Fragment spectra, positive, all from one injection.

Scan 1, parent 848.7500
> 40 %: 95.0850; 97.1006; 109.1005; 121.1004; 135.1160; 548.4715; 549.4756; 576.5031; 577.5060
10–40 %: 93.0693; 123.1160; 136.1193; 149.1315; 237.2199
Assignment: Low-mass fragments fit 149.1315 C11H17+, 135.1160 C10H15+, 123.1160 C9H15+, 121.1004 C9H13+, 109.1005 C8H13+, 97.1006 C7H13+, 95.0850 C7H11+, 93.0693 C7H9+. Observed at 69.6 min.

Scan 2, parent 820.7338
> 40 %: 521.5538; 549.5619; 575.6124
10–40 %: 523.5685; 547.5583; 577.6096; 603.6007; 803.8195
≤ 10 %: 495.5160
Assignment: Ion formula C51H98NO6+; adduct and structure open. A better scan would help confirm this. Observed at 69.8 min.

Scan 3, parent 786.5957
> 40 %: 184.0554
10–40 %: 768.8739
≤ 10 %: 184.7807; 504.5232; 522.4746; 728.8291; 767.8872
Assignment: Best ion formula, uncertain: C44H85NO8P+. Some main peaks are unassigned, so the spectrum may be mixed. Observed at 69.8 min.

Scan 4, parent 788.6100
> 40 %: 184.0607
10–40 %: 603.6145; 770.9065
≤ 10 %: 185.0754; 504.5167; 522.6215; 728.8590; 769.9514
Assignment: Best ion formula, uncertain: C44H87NO8P+. Observed at 69.8 min.

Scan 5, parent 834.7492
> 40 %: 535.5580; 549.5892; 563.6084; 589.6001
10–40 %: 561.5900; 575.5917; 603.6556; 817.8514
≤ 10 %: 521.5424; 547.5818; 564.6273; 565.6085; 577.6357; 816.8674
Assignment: Best ion formula, uncertain: C52H100NO6+. Observed at 69.9 min.

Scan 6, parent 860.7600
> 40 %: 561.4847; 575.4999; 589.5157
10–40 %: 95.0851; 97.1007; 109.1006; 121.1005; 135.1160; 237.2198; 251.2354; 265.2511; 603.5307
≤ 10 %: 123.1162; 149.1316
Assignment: Best ion formula, uncertain: C54H102NO6+. A better scan would help confirm this. (p = 0.73). Observed at 70.0 min.
Fragment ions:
- 603.5307 = C39H71O4+
- 589.5157 = C38H69O4+
- 575.4999 = C37H67O4+
- 561.4847 = C36H65O4+
- 265.2511 = C18H33O+
- 251.2354 = C17H31O+
- 237.2198 = C16H29O+
- 149.1316 = C11H17+
- 135.1160 = C10H15+
- 123.1162 = C9H15+
- 121.1005 = C9H13+
- 109.1006 = C8H13+
- 97.1007 = C7H13+
- 95.0851 = C7H11+

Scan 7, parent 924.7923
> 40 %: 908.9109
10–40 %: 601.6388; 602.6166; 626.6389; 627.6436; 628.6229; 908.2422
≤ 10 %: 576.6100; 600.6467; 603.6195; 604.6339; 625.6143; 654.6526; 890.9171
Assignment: Best ion formula, uncertain: C59H106NO6+. A better scan would help confirm this. Some main peaks are unassigned, so the spectrum may be mixed. Observed at 70.2 min.

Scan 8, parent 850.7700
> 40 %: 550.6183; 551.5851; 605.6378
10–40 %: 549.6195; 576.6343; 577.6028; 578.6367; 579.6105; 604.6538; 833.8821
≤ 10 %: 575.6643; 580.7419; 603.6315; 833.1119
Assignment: Best ion formula, uncertain: C53H102NO6+. What was isolated is the M+2 isotope of that ion. Observed at 70.3 min.

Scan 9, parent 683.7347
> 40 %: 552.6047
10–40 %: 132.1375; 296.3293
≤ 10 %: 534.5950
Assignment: Reads as inorganic or metal-containing ion. (p = 0.80). Observed at 70.3 min.

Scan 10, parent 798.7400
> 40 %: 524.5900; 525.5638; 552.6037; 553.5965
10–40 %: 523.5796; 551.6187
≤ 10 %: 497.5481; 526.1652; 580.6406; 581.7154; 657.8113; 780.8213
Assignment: Best ion formula, uncertain: C49H98NO6+. What was isolated is the M+2 isotope of that ion. Observed at 70.3 min.

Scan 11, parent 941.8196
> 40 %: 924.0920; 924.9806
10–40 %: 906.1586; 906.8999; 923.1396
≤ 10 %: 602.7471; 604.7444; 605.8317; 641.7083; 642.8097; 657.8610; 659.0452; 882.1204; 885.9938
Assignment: Best ion formula, uncertain: C59H109N2O6+. Another ion of the same compound would help confirm this. Some main peaks are unassigned, so the spectrum may be mixed. Observed at 70.5 min.

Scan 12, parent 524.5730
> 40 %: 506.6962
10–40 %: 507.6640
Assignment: Best ion formula, uncertain: C35H74NO+. A better scan would help confirm this. Observed at 70.6 min.

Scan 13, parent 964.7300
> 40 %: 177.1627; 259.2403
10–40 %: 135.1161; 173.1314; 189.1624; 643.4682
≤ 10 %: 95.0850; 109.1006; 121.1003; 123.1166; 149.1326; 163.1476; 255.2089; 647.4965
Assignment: Best ion formula, uncertain: C63H98NO6+. (p = 0.51). Observed at 70.7 min.
Fragment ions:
- 647.4965 = C43H67O4+
- 643.4682 = C43H63O4+
- 259.2403 = C19H31+
- 255.2089 = C19H27+
- 189.1624 = C14H21+
- 177.1627 = C13H21+
- 173.1314 = C13H17+
- 163.1476 = C12H19+
- 135.1161 = C10H15+
- 123.1166 = C9H15+
- 121.1003 = C9H13+
- 95.0850 = C7H11+

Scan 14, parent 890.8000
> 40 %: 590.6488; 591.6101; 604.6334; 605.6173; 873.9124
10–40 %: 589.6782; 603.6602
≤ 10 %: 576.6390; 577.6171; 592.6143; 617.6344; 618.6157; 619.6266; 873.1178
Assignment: Best ion formula, uncertain: C56H106NO6+. What was isolated is the M+2 isotope of that ion. Observed at 70.8 min.

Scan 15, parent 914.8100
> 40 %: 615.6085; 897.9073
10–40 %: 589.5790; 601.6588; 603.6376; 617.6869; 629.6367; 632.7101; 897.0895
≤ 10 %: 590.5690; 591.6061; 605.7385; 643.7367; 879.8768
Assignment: Best ion formula, uncertain: C58H108NO6+. Observed at 70.8 min.

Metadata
Organism or sample type: Homo sapiens
Mass spectrometer: LTQ Orbitrap Velos
Time: 48 h
Material: primary human airway epithelial cells
Treatment: icMERS-CoV infection
Extract: MPLEx chloroform/methanol, lipid phase
Method: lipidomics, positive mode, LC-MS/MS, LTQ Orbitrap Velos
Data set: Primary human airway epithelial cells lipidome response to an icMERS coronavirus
